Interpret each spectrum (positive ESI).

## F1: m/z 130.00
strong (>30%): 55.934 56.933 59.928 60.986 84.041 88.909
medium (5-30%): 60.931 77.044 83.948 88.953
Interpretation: Likely inorganic or metal-containing ion. This scan alone may not settle the call. Eluted at 7.9 min.

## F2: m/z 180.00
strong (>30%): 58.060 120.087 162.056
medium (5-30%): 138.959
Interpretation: Likely inorganic or metal-containing ion. This scan alone may not settle the call. Eluted at 7.9 min.

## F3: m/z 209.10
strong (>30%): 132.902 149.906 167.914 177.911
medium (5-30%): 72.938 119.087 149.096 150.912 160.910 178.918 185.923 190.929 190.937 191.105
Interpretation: Likely inorganic or metal-containing ion. Eluted at 7.9 min.

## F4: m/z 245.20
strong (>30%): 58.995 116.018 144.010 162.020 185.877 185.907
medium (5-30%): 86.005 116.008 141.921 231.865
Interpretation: Likely inorganic or metal-containing ion. This scan alone may not settle the call. Eluted at 7.9 min.

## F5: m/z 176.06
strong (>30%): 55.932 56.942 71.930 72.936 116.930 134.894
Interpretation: Likely inorganic or metal-containing ion. This scan alone may not settle the call. Eluted at 7.9 min.

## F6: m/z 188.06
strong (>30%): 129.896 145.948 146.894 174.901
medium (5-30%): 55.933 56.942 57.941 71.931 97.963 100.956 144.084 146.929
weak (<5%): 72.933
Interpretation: Likely inorganic or metal-containing ion. Eluted at 7.9 min.

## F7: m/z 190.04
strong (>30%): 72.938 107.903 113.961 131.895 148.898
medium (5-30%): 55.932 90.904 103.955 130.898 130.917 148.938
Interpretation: Likely inorganic or metal-containing ion. Eluted at 7.9 min.

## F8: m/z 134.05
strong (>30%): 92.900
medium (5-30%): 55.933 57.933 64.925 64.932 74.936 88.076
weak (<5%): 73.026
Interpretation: Likely inorganic or metal-containing ion. Eluted at 7.9 min.

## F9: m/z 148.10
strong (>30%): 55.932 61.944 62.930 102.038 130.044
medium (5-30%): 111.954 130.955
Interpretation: Likely inorganic or metal-containing ion. This scan alone may not settle the call. Eluted at 7.9 min.

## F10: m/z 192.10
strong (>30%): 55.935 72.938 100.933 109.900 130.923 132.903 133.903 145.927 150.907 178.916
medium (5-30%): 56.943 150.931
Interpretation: Likely inorganic or metal-containing ion. Eluted at 7.9 min.

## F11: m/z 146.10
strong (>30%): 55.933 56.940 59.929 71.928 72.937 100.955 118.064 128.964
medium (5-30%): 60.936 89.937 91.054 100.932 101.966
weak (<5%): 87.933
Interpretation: Likely inorganic or metal-containing ion. Eluted at 7.9 min.

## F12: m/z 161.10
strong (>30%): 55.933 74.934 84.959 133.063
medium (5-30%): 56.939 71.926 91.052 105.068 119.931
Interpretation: Likely inorganic or metal-containing ion. This scan alone may not settle the call. Eluted at 7.9 min.

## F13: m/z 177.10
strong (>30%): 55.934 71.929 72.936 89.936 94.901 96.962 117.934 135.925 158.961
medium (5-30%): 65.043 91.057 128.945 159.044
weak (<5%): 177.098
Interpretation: Likely inorganic or metal-containing ion. This scan alone may not settle the call. Eluted at 7.9 min.

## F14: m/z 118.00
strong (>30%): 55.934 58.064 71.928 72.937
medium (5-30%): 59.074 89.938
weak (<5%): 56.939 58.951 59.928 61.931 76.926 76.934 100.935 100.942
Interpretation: Likely inorganic or metal-containing ion. Eluted at 7.9 min.

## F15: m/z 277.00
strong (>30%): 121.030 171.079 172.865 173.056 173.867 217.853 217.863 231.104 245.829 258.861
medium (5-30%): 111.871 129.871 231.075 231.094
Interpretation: Likely inorganic or metal-containing ion. This scan alone may not settle the call. Eluted at 7.9 min.

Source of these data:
Species: Mus musculus
Acquired on: ABI Sciex 5600 TripleTOF
Genotype: wild type
Treatment: untreated control
Material: serum
Sample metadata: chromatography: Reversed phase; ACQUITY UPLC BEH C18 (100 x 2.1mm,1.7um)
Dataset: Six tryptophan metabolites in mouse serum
